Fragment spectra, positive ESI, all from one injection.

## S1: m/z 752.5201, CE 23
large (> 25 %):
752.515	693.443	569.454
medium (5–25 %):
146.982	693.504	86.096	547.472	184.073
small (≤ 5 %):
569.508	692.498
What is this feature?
Composition C40H76NNaO8P+; not identified further. Observed at 6.9 min.

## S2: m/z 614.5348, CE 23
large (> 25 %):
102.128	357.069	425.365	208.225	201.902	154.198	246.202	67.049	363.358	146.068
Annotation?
Tentative composition C36H72NO6+. This scan alone may not settle the call. Much of the strong signal is not assigned to this ion. Observed at 6.9 min.

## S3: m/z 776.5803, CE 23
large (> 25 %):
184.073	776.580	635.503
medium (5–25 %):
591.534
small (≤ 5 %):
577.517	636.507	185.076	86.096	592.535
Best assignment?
Likely the lipid PC 34:1;O (C42H82NO9P, [M+H]+). Observed at 7.0 min.
Fragment ions: 184.073 C5H15NO4P+; 591.534 C38H71O4+; 635.503 C35H72O7P+; 776.580 precursor

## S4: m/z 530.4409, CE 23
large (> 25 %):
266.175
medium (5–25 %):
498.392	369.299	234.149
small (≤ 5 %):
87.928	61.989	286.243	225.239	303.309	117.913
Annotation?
Tentative composition C30H60NO6+. Observed at 7.0 min.
Fragment ions: 234.149 C14H20NO2+; 266.175 C15H24NO3+; 369.299 C22H41O4+

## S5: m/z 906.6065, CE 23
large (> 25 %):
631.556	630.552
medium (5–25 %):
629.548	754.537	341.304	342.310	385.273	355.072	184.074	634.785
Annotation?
Likely the lipid PI 36:1 (C45H85O13P, [M+CH3CN+H]+). This ion alone may not settle the call. Observed at 7.1 min.
Fragment ions: 184.074 C5H15NO4P+; 355.072 C19H16O5P+; 385.273 C25H37O3+; 629.548 C41H73O4+; 754.537 C42H77NO8P+

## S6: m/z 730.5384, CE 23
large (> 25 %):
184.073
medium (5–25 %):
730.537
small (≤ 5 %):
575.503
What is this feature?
C40H77NO8P+; most likely C40H76NO8P as [M+H]+. No structure assigned. Class: Glycerophospholipids. Observed at 7.1 min.
Fragment ions: 184.073 C5H15NO4P+; 730.537 precursor

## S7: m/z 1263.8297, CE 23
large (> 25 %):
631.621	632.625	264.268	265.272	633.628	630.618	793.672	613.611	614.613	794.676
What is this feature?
Composition C65H119N2O21+; not identified further. Much of the strong signal is not assigned to this ion. Observed at 7.2 min.

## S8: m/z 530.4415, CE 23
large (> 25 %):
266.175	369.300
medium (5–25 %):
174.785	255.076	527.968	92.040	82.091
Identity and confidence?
Tentative composition C30H60NO6+. Observed at 7.2 min.
Fragment ions: 266.175 C15H24NO3+; 369.300 C22H41O4+

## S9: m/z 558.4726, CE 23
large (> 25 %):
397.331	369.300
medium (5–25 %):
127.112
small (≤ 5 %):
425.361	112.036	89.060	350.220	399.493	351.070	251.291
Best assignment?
C32H64NO6+; most likely C32H60O6 as [M+NH4]+. No structure assigned. Class: Glycerolipids. Observed at 7.3 min.
Fragment ions: 127.112 C8H15O+; 369.300 C22H41O4+; 397.331 C24H45O4+

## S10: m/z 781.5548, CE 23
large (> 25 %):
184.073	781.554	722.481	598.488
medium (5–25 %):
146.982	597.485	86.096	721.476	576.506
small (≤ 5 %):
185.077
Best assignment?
Tentative composition C44H79NO8P+. The selected precursor is its M+1 isotope peak. Observed at 7.3 min.

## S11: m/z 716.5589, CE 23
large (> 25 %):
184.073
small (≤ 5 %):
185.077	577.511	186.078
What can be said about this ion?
C40H79NO7P+; most likely C40H78NO7P as [M+H]+. No structure assigned. Class: Glycerophospholipids. Observed at 7.3 min.
Fragment ions: 184.073 C5H15NO4P+

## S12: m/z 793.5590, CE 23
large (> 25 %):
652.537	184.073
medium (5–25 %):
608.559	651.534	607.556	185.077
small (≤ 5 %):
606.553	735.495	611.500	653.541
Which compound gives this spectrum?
Tentative composition C45H79NO8P+. The selected precursor is its M+1 isotope peak. Observed at 7.3 min.

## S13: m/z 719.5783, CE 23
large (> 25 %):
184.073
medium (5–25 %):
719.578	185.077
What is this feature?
Likely the lipid PC O-32:1 (C40H80NO7P, [M+H]+). The selected precursor is its M+1 isotope peak. Observed at 7.3 min.

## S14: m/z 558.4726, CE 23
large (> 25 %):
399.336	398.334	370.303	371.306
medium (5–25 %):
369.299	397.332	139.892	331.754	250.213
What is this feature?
Tentative composition C32H64NO6+. Observed at 7.4 min.

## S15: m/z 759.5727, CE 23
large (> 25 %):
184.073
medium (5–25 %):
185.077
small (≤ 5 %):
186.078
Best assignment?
[M+H]+ of PC 34:2, C42H80NO8P. The selected precursor is its M+1 isotope peak. Observed at 7.4 min.

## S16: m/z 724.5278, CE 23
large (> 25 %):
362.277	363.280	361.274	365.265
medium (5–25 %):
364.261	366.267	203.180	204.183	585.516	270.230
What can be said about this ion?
Composition C41H75NO7P+; not identified further. Observed at 7.4 min.
Fragment ions: 203.180 C15H23+; 361.274 C23H37O3+; 364.261 C18H39NO4P+

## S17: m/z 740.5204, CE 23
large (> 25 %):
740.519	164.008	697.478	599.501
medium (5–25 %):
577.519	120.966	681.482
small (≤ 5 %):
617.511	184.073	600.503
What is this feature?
Likely the lipid PE 34:1 (C39H76NO8P, [M+Na]+). This ion alone may not settle the call. Observed at 7.5 min.
Fragment ions: 164.008 C2H8NNaO4P+; 577.519 C37H69O4+; 599.501 C37H68NaO4+; 617.511 C37H70NaO5+; 681.482 C37H71NaO7P+ loss of C2H5NO; 697.478 C37H71NaO8P+ loss of C2H5N; 740.519 precursor

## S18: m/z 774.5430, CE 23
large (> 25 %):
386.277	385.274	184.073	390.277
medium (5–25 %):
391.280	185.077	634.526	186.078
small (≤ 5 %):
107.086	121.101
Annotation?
Composition C45H77NO7P+; not identified further. Observed at 7.5 min.
Fragment ions: 184.073 C5H15NO4P+; 385.274 C25H37O3+; 390.277 C20H41NO4P+

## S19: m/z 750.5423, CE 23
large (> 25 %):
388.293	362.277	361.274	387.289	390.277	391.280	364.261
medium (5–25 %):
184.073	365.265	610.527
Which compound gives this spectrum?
Composition C43H77NO7P+; not identified further. Observed at 7.5 min.
Fragment ions: 184.073 C5H15NO4P+; 361.274 C23H37O3+; 364.261 C18H39NO4P+; 387.289 C25H39O3+; 390.277 C20H41NO4P+

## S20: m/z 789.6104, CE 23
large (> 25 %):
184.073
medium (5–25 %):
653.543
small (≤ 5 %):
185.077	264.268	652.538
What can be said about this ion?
Tentative composition C43H86N2O8P+. Observed at 7.6 min.
Fragment ions: 184.073 C5H15NO4P+

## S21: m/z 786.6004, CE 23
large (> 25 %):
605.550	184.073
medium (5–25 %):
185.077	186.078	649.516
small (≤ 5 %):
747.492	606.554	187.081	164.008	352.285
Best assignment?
Tentative composition C44H85NO8P+. Class: Glycerophospholipids. Observed at 7.6 min.
Fragment ions: 184.073 C5H15NO4P+; 605.550 C39H73O4+; 649.516 C36H74O7P+

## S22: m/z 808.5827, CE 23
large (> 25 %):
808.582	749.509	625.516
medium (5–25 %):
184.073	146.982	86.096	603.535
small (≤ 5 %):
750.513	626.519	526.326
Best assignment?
Composition C44H84NNaO8P+; not identified further. Class: Glycerophospholipids. Observed at 7.6 min.
Fragment ions: 86.096 C5H12N+; 146.982 C2H5NaO4P+; 603.535 C39H71O4+; 749.509 C41H75NaO8P+ loss of C3H9N; 808.582 precursor

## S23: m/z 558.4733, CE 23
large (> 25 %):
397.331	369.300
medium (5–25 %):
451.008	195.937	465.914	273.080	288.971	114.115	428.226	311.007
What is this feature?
Tentative composition C32H64NO6+. Observed at 7.6 min.
Fragment ions: 369.300 C22H41O4+; 397.331 C24H45O4+

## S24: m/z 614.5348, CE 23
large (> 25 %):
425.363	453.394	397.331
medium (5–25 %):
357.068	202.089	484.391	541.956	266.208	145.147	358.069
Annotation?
C36H72NO6+; most likely C36H68O6 as [M+NH4]+. No structure assigned. This scan alone may not settle the call. Observed at 7.7 min.
Fragment ions: 397.331 C24H45O4+; 425.363 C26H49O4+; 453.394 C28H53O4+

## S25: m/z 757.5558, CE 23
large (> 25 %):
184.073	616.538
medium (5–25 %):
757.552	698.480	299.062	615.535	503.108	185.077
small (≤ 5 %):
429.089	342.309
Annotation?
Composition C42H79NO8P+; not identified further. Class: Glycerophospholipids. The selected precursor is its M+1 isotope peak. Observed at 7.7 min.

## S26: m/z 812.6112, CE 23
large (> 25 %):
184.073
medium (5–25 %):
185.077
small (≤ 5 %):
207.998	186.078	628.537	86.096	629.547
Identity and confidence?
Tentative composition C44H88NNaO8P+. This ion alone may not settle the call. Observed at 7.7 min.
Fragment ions: 207.998 C3H8NNaO6P+

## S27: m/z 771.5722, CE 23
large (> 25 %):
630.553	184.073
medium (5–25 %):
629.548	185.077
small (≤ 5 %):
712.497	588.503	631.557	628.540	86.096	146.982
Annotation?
Composition C43H81NO8P+; not identified further. The selected precursor is its M+1 isotope peak. Observed at 7.7 min.

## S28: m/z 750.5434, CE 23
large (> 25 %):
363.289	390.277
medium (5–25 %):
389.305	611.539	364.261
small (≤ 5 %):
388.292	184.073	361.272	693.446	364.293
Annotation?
C43H77NO7P+; most likely C43H76NO7P as [M+H]+. No structure assigned. Class: Glycerophospholipids. Observed at 7.7 min.
Fragment ions: 184.073 C5H15NO4P+; 363.289 C23H39O3+; 364.261 C18H39NO4P+; 389.305 C25H41O3+; 390.277 C20H41NO4P+; 611.539 C41H71O3+

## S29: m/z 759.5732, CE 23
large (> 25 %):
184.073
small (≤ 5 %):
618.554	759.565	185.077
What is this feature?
Likely the lipid PC 34:2 (C42H80NO8P, [M+H]+). The selected precursor is its M+1 isotope peak. The spectrum may be mixed. Observed at 7.8 min.

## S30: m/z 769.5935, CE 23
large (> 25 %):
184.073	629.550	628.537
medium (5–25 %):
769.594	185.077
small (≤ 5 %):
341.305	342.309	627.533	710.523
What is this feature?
Likely the lipid PC O-36:4 (C44H82NO7P, [M+H]+). The selected precursor is its M+1 isotope peak. Observed at 7.8 min.

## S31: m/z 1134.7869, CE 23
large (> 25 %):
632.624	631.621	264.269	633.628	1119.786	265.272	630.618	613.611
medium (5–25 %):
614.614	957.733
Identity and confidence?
Tentatively CCCCCCCCC=CCCCCCCCC(=O)NC(COC1OC(CO)C(OC2OC(CO)C(OC3OC(CO)C(O)C(O)C3O)C(O)C2O)C(O)C1O)C(O)C=CCCCCCCCCCCCCCCCCCCC or a related isomer (C60H111NO18, [M+H]+). Observed at 7.8 min.

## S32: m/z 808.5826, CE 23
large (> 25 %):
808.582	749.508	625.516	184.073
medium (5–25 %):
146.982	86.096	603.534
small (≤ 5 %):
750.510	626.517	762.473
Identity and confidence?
Tentative composition C44H84NNaO8P+. Class: Glycerophospholipids. Observed at 7.8 min.
Fragment ions: 86.096 C5H12N+; 146.982 C2H5NaO4P+; 603.534 C39H71O4+; 749.508 C41H75NaO8P+ loss of C3H9N; 808.582 precursor

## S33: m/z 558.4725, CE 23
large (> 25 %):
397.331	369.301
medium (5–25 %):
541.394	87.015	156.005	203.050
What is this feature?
Tentative composition C32H64NO6+. Observed at 7.8 min.
Fragment ions: 369.301 C22H41O4+; 397.331 C24H45O4+

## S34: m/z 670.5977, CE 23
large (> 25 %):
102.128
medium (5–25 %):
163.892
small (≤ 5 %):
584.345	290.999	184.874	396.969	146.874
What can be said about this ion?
Tentative composition C40H80NO6+. Observed at 7.8 min.
Fragment ions: 102.128 C6H16N+

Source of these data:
Organism or sample type: Homo sapiens
Acquired on: Thermo Orbitrap Exploris 240
Strain: HFF-hTERT fibroblasts
Material: cultured fibroblast cells
Time: 72 hours post infection
Treatment: mock infection
Run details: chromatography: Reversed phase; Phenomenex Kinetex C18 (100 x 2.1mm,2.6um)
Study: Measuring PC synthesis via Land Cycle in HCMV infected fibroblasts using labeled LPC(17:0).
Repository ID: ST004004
